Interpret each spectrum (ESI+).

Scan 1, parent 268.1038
strong (>30%): 136.061 [C5H6N5+ protonated adenine]
medium (5-30%): 121.064 137.045 [C5H5N4O+] 137.065 152.056 [C5H6N5O+]
weak (<5%): 119.034 122.059 132.103 140.034 148.076 150.055 154.085 212.125 215.022
Annotation: [M+H]+ of C10H13N5O4, probably Adenosine, Nc1ncnc2c1ncn2C1OC(CO)C(O)C1O. Estimated probability 0.83. RT = 23 s.
Possible structures for C10H13N5O4 [M+H]+ (probability): Adenosine, Nc1ncnc2c1ncn2C1OC(CO)C(O)C1O, p=0.83; not listed, p=0.17

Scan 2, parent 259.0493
strong (>30%): 125.004 126.012 [C4H4N3S+]
medium (5-30%): 99.001 [C3H3N2S+] 108.044 [C6H6NO+] 127.013 128.006 141.000 [C6H5O2S+] 144.023 [C4H6N3OS+] 156.023 [C5H6N3OS+]
weak (<5%): 85.027 [C4H5O2+] 121.064 125.071 240.091 257.112
Annotation: C8H11N4O4S+; most likely C8H10N4O4S as [M+H]+. No structure assigned. Estimated probability 0.82. RT = 26 s.
Possible structures for C8H10N4O4S [M+H]+ (probability): CON=C(C(=O)NCC(=O)O)c1csc(N)n1 (in silico), p=0.19; not listed, p=0.81

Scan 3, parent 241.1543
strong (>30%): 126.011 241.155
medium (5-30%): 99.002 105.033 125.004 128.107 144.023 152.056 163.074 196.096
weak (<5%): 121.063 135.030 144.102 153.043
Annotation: The ion is C12H21N2O3+. A better scan would help confirm this. RT = 26 s

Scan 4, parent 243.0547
strong (>30%): 125.004 126.012 [C4H4N3S+]
medium (5-30%): 99.002 [C3H3N2S+] 105.034 140.997 144.021 [C4H6N3OS+] 147.032 156.023 [C5H6N3OS+] 173.011 181.097 191.024 [C4H7N4O3S+] 215.022 [C6H7N4O3S+] 241.154
weak (<5%): 125.062
Annotation: C8H11N4O3S+; most likely C8H10N4O3S as [M+H]+. No structure assigned. Estimated probability 0.76. RT = 29 s.
Possible structures for C8H10N4O3S [M+H]+ (probability): CON=C(C(=O)NCC=O)c1csc(N)n1, p=0.46; not listed, p=0.54

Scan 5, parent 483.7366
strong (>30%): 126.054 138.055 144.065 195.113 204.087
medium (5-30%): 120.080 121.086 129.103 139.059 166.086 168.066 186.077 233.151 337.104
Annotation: Low-mass fragments fit 144.065 C6H10NO3+, 129.103 C6H13N2O+, 121.086 C5H13O3+. RT = 34 s

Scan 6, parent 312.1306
strong (>30%): 149.060 [C9H9O2+] 180.088 [C7H10N5O+]
medium (5-30%): 105.034 [C7H5O+] 181.090
weak (<5%): 110.035
Annotation: Tentatively N2,N2-Dimethylguanosine, CN(C)c1nc2c(ncn2C2OC(CO)C(O)C2O)c(=O)[nH]1 (C12H17N5O5, [M+H]+). Estimated probability 0.68. RT = 40 s.
Possible structures for C12H17N5O5 [M+H]+ (probability): N2,N2-Dimethylguanosine, CN(C)c1nc2c(ncn2C2OC(CO)C(O)C2O)c(=O)[nH]1, p=0.68; not listed, p=0.32

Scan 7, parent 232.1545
strong (>30%): 85.029 [C4H5O2+]
medium (5-30%): 105.035 [C7H5O+] 144.102 [C7H14NO2+] 148.989 197.010 215.022 232.156 [C11H22NO4+ (precursor)]
weak (<5%): 84.082 86.033 95.048 130.979 146.973 214.995
Annotation: The ion is C11H22NO4+. A better scan would help confirm this. Estimated probability 0.90. RT = 41 s

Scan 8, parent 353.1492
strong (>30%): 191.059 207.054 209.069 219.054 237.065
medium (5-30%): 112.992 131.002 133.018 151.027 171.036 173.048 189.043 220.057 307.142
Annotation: Ranked ion formulas (unconfirmed): C12H25N4O6S+ (score 0.15, explains 97%). RT = 44 s

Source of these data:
Sample origin: Homo sapiens
Mass spectrometer: maXis
Preparation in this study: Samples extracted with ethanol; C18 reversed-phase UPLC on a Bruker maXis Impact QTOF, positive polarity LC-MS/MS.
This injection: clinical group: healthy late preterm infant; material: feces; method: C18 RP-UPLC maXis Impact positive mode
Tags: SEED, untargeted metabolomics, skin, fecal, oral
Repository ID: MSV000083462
